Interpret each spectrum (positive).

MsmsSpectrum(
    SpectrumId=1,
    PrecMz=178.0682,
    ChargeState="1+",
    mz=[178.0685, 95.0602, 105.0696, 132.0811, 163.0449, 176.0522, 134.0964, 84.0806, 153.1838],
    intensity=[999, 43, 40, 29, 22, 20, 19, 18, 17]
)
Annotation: Ion formula C10H12NS+; adduct and structure open. This scan alone may not settle the call. Confidence 0.96. Eluted at 95 s. Energy setting: 50.
Peaks: 105.0696 = C8H9+ (loss of C2H3NS); 132.0811 = C9H10N+ (loss of CH2S); 134.0964 = C9H12N+ (loss of CS); 163.0449 = C9H9NS+•; 178.0685 = C10H12NS+ (precursor)

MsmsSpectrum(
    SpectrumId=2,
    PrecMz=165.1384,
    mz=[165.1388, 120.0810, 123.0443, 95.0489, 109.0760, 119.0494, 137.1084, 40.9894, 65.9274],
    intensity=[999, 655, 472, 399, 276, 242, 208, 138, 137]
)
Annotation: Best ion formula, uncertain: C10H17N2+. Eluted at 95 s. Energy setting: 50.

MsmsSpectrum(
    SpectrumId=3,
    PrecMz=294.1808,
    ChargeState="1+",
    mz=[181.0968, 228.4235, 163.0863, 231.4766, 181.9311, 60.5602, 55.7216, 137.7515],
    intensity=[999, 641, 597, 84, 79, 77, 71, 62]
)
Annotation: Best ion formula, uncertain: C15H24N3O3+. Confidence 0.86. Eluted at 96 s. Energy setting: 50.
Peaks: 163.0863 = C9H11N2O+; 181.0968 = C9H13N2O2+

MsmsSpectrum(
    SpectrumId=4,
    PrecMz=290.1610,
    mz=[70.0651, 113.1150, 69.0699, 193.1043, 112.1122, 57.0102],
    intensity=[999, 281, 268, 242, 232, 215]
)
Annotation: Ion C13H25N2O3S+, likely [M+H]+ of C13H24N2O3S; structure open. What was isolated is the M+1 isotope of that ion. Confidence 0.73. Eluted at 96 s. Energy setting: 50.

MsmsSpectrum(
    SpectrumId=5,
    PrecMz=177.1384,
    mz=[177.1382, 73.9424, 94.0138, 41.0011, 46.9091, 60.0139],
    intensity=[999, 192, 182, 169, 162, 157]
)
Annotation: Ion formula C11H17N2+; adduct and structure open. This scan alone may not settle the call. Eluted at 96 s. Energy setting: 50.

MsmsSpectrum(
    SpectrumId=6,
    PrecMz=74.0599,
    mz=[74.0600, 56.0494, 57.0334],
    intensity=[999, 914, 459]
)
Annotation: Ion formula C3H8NO+; adduct and structure open. Confidence 0.99. Eluted at 97 s. Energy setting: 50.
Candidates for C3H7NO [M+H]+, with the chance of each: 0.28 2-aminoprop-2-en-1-ol, C=C(N)CO; 0.13 Propanamide, CCC(N)=O; 0.10 Aminoacetone, CC(=O)CN; 0.08 N-Methylacetamide, CNC(C)=O; 0.07 3-aminoprop-2-en-1-ol, NC=CCO; 0.34 none of these
Peaks: 56.0494 = C3H6N+ (loss of H2O); 57.0334 = C3H5O+ (loss of NH3); 74.0600 = C3H8NO+ (precursor)

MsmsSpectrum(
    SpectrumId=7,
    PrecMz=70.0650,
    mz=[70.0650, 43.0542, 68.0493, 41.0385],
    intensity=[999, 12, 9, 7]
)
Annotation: Ion formula C4H8N+; adduct and structure open. Confidence 0.99. Eluted at 98 s. Energy setting: 50.
Peaks: 41.0385 = C3H5+ (loss of CH3N); 43.0542 = C3H7+ (loss of HCN); 70.0650 = C4H8N+ (precursor)

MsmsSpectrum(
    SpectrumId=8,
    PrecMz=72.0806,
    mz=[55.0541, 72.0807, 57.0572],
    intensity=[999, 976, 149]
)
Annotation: Ion formula C4H10N+; adduct and structure open. Possibly formed in the source. Confidence 1.00. Eluted at 98 s. Energy setting: 50.
Peaks: 55.0541 = C4H7+ (loss of NH3); 72.0807 = C4H10N+ (precursor)

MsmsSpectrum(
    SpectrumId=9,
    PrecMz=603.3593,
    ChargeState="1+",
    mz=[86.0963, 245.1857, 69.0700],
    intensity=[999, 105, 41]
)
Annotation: Ranked ion formulas (unconfirmed): C28H51N4O10+ (score 0.63, explains 81%). If right, neutral C28H50N4O10, [M+H]+. If C28H51N4O10+: main product ions: 245.1857 C12H25N2O3+, 86.0963 C5H12N+, 69.0700 C5H9+. Eluted at 98 s. Energy setting: 50.

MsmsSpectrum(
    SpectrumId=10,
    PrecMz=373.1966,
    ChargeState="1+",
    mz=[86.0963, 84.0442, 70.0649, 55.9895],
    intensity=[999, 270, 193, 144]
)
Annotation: Ion C17H29N2O7+, likely [M+H]+ of C17H28N2O7; structure open. This scan alone may not settle the call. Confidence 0.89. Eluted at 98 s. Energy setting: 50.
Peaks: 70.0649 = C4H8N+; 84.0442 = C4H6NO+; 86.0963 = C5H12N+

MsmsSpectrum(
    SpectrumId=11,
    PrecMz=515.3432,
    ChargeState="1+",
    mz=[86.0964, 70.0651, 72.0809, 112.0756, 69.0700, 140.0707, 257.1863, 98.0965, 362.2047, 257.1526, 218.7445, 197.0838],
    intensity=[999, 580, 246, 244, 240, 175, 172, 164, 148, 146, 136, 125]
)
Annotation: Ranked ion formulas (unconfirmed): C25H47N4O7+ (score 0.73, explains 94%). If right, neutral C25H46N4O7, [M+H]+. If C25H47N4O7+: assigned ions: 257.1863 C13H25N2O3+, 257.1526 C17H21O2+, 140.0707 C7H10NO2+, 112.0756 C6H10NO+, 98.0965 C6H12N+, 86.0964 C5H12N+, 72.0809 C4H10N+, 70.0651 C4H8N+, 69.0700 C5H9+. Eluted at 99 s. Energy setting: 50.

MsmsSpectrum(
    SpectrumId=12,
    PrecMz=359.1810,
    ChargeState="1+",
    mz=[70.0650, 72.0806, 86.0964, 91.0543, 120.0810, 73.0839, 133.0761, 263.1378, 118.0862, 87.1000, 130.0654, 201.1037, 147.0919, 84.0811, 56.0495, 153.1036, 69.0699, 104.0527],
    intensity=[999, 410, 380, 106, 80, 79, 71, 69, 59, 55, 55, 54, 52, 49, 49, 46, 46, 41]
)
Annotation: Ion C16H27N2O7+, likely [M+H]+ of C16H26N2O7; structure open. Likely class: Carboxylic acids and derivatives. This scan alone may not settle the call. Confidence 0.91. Eluted at 99 s. Energy setting: 50.
Candidates for C16H26N2O7 [M+H]+, with the chance of each: 0.19 CCC(C)C(NC(=O)C(=O)CCC(=O)O)C(=O)NC(C(=O)O)C(C)C (in silico); 0.81 none of these
Peaks: 56.0495 = C3H6N+; 69.0699 = C5H9+; 70.0650 = C4H8N+; 72.0806 = C4H10N+; 84.0811 = C5H10N+; 86.0964 = C5H12N+; 91.0543 = C7H7+; 118.0862 = C5H12NO2+; 120.0810 = C8H10N+; 130.0654 = C9H8N+; 133.0761 = C8H9N2+; 147.0919 = C9H11N2+; 263.1378 = C14H19N2O3+ (loss of C2H8O4)

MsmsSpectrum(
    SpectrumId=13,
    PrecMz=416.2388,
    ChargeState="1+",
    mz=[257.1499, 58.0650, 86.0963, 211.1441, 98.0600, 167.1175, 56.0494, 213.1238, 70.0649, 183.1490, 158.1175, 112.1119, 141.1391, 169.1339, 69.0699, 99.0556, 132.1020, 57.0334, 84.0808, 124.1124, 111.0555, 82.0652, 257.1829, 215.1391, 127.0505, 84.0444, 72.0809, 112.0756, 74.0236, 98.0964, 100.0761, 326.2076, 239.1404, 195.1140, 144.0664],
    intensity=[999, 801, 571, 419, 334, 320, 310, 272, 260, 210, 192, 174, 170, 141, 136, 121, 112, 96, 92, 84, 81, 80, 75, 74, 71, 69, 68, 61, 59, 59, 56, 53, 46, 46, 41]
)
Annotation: Best ion formula, uncertain: C19H34N3O7+. Confidence 0.55. Eluted at 99 s. Energy setting: 50.
Peaks: 56.0494 = C3H6N+; 57.0334 = C3H5O+; 58.0650 = C3H8N+; 69.0699 = C5H9+; 70.0649 = C4H8N+; 72.0809 = C4H10N+; 74.0236 = C2H4NO2+; 82.0652 = C5H8N+; 84.0444 = C4H6NO+; 84.0808 = C5H10N+; 86.0963 = C5H12N+; 98.0600 = C5H8NO+; 98.0964 = C6H12N+; 99.0556 = C4H7N2O+; 100.0761 = C5H10NO+; 111.0555 = C5H7N2O+; 112.0756 = C6H10NO+; 112.1119 = C7H14N+; 124.1124 = C8H14N+; 127.0505 = C5H7N2O2+; 132.1020 = C6H14NO2+; 141.1391 = C8H17N2+; 144.0664 = C6H10NO3+; 158.1175 = C8H16NO2+; 167.1175 = C9H15N2O+; 169.1339 = C9H17N2O+; 183.1490 = C10H19N2O+; 211.1441 = C11H19N2O2+; 213.1238 = C10H17N2O3+; 215.1391 = C10H19N2O3+; 257.1499 = C12H21N2O4+; 326.2076 = C16H28N3O4+ (loss of C3H6O3)

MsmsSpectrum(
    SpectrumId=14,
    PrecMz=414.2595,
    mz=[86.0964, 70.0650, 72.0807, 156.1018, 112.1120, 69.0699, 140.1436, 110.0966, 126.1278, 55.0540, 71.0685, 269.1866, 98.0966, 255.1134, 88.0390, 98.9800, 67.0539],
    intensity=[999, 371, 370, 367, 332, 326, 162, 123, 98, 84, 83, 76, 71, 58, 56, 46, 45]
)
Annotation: Best ion formula, uncertain: C20H36N3O6+. Confidence 0.69. Eluted at 99 s. Energy setting: 50.
Peaks: 55.0540 = C4H7+; 67.0539 = C5H7+; 69.0699 = C5H9+; 70.0650 = C4H8N+; 72.0807 = C4H10N+; 86.0964 = C5H12N+; 88.0390 = C3H6NO2+; 98.0966 = C6H12N+; 110.0966 = C7H12N+; 112.1120 = C7H14N+; 126.1278 = C8H16N+; 140.1436 = C9H18N+; 156.1018 = C8H14NO2+; 269.1866 = C14H25N2O3+

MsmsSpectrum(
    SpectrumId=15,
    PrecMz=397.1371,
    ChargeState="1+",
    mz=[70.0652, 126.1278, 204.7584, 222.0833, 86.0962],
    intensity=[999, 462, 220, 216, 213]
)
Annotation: Ion C16H26KN2O7+, likely [M+K]+ of C16H26N2O7; structure open. This ion alone may not settle the call. Confidence 0.76. Eluted at 99 s. Energy setting: 50.
Peaks: 70.0652 = C4H8N+; 86.0962 = C5H12N+; 126.1278 = C8H16N+

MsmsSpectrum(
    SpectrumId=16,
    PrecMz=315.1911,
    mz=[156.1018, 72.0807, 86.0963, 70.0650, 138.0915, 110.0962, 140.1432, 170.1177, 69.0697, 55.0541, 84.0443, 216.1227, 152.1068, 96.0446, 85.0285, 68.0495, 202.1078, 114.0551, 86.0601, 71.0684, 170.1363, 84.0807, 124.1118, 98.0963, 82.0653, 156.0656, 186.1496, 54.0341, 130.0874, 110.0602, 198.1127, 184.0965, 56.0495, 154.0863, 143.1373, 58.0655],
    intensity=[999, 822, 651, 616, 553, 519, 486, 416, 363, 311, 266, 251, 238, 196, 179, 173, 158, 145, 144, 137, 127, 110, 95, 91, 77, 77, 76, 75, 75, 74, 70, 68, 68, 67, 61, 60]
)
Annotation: Best ion formula, uncertain: C15H27N2O5+. Confidence 0.65. Eluted at 100 s. Energy setting: 50.
Peaks: 54.0341 = C3H4N+; 55.0541 = C4H7+; 56.0495 = C3H6N+; 58.0655 = C3H8N+; 68.0495 = C4H6N+; 69.0697 = C5H9+; 70.0650 = C4H8N+; 72.0807 = C4H10N+; 82.0653 = C5H8N+; 84.0443 = C4H6NO+; 84.0807 = C5H10N+; 85.0285 = C4H5O2+; 86.0601 = C4H8NO+; 86.0963 = C5H12N+; 96.0446 = C5H6NO+; 98.0963 = C6H12N+; 110.0602 = C6H8NO+; 110.0962 = C7H12N+; 114.0551 = C5H8NO2+; 124.1118 = C8H14N+; 138.0915 = C8H12NO+; 140.1432 = C9H18N+; 152.1068 = C9H14NO+; 154.0863 = C8H12NO2+; 156.0656 = C7H10NO3+; 156.1018 = C8H14NO2+; 170.1177 = C9H16NO2+; 184.0965 = C9H14NO3+; 186.1496 = C10H20NO2+; 198.1127 = C10H16NO3+; 202.1078 = C9H16NO4+; 216.1227 = C10H18NO4+ (loss of C5H9NO)

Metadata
Sample origin: Escherichia coli
Instrument: Thermo Orbitrap Exploris 240
Material: culture supernatant
Dose: 4x MIC
Time: 0 h
Strain: clinical isolate
Title: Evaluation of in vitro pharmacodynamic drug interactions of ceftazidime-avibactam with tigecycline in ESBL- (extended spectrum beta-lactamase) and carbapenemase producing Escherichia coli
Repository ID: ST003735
